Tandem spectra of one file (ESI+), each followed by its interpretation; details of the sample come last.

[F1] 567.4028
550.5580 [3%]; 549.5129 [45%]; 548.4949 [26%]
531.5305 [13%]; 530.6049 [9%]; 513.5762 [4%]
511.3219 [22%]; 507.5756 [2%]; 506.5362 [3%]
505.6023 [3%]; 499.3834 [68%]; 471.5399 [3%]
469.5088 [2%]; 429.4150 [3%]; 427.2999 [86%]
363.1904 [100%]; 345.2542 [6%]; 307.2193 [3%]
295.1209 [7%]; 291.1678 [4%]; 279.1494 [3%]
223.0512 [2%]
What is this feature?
The ion is C36H55O5+. This scan alone may not settle the call. Some main peaks are unassigned, so the spectrum may be mixed. Observed at 17.1 min.

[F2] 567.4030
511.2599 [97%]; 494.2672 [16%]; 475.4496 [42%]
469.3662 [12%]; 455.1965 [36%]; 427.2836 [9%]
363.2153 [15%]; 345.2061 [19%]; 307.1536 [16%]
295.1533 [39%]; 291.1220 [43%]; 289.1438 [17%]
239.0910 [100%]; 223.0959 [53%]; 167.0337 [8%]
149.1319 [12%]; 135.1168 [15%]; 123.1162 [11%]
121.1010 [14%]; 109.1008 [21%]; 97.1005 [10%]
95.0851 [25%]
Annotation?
Ion C36H55O5+, likely [M+H]+ of C36H54O5; structure open. Observed at 17.2 min.
Assigned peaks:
95.0851 C7H11+
97.1005 C7H13+
109.1008 C8H13+
121.1010 C9H13+
123.1162 C9H15+
135.1168 C10H15+
149.1319 C11H17+
167.0337 C8H7O4+
223.0959 C12H15O4+
239.0910 C12H15O5+
289.1438 C17H21O4+
291.1220 C16H19O5+
295.1533 C16H23O5+
307.1536 C17H23O5+
345.2061 C21H29O4+
363.2153 C21H31O5+
427.2836 C27H39O4+
469.3662 C31H49O3+

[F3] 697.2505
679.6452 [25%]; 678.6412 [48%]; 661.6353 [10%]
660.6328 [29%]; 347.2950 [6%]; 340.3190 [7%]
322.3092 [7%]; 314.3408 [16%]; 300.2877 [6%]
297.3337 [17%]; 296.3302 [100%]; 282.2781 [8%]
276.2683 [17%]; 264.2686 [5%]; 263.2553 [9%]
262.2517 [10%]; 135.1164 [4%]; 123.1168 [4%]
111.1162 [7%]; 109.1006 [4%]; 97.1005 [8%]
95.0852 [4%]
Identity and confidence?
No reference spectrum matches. Formula: undetermined. Small ions: 111.1162 C8H15+, 97.1005 C7H13+. Observed at 17.1 min.

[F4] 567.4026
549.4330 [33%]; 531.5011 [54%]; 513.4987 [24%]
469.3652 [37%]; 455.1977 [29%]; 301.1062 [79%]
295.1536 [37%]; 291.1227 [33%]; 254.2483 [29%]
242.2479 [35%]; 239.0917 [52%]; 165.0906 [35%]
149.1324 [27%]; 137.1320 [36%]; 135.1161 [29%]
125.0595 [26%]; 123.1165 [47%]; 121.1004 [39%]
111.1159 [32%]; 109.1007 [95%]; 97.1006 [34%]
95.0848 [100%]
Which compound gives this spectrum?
Ion C36H55O5+, likely [M+H]+ of C36H54O5; structure open. This scan alone may not settle the call. Observed at 16.9 min.
Assigned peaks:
95.0848 C7H11+
97.1006 C7H13+
109.1007 C8H13+
111.1159 C8H15+
121.1004 C9H13+
123.1165 C9H15+
125.0595 C7H9O2+
135.1161 C10H15+
137.1320 C10H17+
149.1324 C11H17+
165.0906 C10H13O2+
239.0917 C12H15O5+
291.1227 C16H19O5+
295.1536 C16H23O5+
301.1062 C17H17O5+
469.3652 C31H49O3+

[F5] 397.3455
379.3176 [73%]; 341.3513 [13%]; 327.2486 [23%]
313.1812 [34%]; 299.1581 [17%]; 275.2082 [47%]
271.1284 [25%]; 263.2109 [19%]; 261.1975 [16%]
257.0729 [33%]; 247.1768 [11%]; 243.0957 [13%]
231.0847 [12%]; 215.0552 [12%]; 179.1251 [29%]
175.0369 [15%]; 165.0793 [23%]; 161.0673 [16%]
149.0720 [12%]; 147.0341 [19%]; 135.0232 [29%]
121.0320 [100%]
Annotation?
Ion formula probably C28H45O+. This scan alone may not settle the call. Some main peaks are unassigned, so the spectrum may be mixed. Observed at 17.2 min.

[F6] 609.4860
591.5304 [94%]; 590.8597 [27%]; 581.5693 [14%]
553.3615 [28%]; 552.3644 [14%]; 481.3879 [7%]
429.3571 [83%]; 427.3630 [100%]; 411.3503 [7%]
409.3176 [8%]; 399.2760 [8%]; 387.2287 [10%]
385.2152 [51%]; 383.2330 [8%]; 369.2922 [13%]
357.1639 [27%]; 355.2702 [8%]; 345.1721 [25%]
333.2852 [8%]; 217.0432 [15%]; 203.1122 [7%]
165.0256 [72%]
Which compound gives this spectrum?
Ion formula probably C40H65O4+. This scan alone may not settle the call. Some main peaks are unassigned, so the spectrum may be mixed. Observed at 17.3 min.

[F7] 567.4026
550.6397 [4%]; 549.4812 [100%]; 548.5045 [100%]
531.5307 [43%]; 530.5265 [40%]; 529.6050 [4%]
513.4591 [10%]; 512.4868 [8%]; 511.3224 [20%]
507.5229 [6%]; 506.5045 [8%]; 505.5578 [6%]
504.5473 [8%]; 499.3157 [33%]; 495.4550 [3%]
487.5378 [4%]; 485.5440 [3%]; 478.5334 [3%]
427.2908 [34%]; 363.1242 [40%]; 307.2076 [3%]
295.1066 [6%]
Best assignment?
The ion is C36H55O5+. This scan alone may not settle the call. Some main peaks are unassigned, so the spectrum may be mixed. Observed at 16.9 min.

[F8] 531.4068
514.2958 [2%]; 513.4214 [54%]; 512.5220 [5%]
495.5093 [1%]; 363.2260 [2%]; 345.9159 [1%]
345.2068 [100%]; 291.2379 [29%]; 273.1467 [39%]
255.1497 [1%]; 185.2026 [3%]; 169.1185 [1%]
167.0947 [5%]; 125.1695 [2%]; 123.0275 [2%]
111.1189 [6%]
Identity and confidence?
Ion formula probably C30H59O5S+. This scan alone may not settle the call. Observed at 17.2 min.

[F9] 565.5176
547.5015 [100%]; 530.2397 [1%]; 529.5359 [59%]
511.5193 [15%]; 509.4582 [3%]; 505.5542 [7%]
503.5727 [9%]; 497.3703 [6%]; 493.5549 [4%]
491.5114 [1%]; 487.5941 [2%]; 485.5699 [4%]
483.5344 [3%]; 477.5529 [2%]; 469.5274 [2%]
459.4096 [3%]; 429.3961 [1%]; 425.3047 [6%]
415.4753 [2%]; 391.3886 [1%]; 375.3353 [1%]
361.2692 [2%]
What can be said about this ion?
Ion formula probably C36H69O4+. Observed at 16.9 min.

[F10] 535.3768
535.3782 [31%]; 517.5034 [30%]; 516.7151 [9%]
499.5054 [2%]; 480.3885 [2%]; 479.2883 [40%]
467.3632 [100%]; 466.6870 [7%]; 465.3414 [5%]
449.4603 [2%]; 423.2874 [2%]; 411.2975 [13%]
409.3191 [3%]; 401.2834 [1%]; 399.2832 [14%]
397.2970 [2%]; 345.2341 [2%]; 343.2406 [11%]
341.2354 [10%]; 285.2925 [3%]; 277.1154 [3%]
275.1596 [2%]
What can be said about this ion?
Ion formula probably C35H51O4+. This scan alone may not settle the call. Observed at 16.9 min.

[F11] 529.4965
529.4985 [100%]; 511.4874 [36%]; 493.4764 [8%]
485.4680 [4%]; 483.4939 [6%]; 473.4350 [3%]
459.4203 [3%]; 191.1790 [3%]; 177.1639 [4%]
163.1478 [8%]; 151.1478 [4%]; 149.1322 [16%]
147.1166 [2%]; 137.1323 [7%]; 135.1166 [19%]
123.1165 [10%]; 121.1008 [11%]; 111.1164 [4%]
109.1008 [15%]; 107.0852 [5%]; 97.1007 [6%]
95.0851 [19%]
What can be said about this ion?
Ion formula probably C36H65O2+. Observed at 16.9 min.
Assigned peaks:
95.0851 C7H11+
97.1007 C7H13+
107.0852 C8H11+
109.1008 C8H13+
111.1164 C8H15+
121.1008 C9H13+
123.1165 C9H15+
135.1166 C10H15+
137.1323 C10H17+
147.1166 C11H15+
149.1322 C11H17+
151.1478 C11H19+
163.1478 C12H19+
177.1639 C13H21+
191.1790 C14H23+
473.4350 C32H57O2+
493.4764 C36H61+
511.4874 C36H63O+
529.4985 precursor

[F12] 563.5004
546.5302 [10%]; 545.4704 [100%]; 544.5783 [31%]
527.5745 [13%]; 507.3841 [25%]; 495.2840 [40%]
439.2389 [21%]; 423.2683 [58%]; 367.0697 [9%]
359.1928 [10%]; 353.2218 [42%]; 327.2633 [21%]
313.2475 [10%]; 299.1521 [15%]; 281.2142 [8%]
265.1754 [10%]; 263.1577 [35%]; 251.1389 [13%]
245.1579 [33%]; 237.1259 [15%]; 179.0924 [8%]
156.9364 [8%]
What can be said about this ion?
The ion is C36H67O4+. This scan alone may not settle the call. Some main peaks are unassigned, so the spectrum may be mixed. Observed at 16.9 min.

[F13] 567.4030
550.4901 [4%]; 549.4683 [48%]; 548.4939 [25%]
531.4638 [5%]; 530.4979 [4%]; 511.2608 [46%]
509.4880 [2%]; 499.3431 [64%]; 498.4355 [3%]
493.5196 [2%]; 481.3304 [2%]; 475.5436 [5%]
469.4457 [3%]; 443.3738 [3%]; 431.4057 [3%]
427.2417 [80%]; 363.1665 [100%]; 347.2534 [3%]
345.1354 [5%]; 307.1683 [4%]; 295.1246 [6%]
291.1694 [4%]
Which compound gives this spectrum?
Ion formula probably C36H55O5+. This scan alone may not settle the call. Some main peaks are unassigned, so the spectrum may be mixed. Observed at 17.2 min.

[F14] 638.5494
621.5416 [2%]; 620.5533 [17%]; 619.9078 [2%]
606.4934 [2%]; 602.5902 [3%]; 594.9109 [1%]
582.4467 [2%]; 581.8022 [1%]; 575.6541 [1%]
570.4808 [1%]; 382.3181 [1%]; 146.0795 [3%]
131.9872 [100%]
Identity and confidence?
Reads as inorganic or metal-containing ion. Observed at 17.1 min.

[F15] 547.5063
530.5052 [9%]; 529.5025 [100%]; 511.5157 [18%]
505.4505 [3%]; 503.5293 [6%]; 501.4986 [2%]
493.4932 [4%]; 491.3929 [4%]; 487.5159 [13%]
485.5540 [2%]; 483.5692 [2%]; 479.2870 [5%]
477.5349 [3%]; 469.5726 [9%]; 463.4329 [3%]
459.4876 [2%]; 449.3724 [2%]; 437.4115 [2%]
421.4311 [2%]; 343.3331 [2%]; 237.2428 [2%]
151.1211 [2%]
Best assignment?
Ion formula probably C36H67O3+. Observed at 16.9 min.

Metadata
Source given for the study: soil microbial community
Mass spectrometer: LTQ Orbitrap Velos Pro
Treatment: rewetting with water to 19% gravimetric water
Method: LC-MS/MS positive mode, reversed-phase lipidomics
Time: 90 min after wet-up
Material: arid grassland soil
Title: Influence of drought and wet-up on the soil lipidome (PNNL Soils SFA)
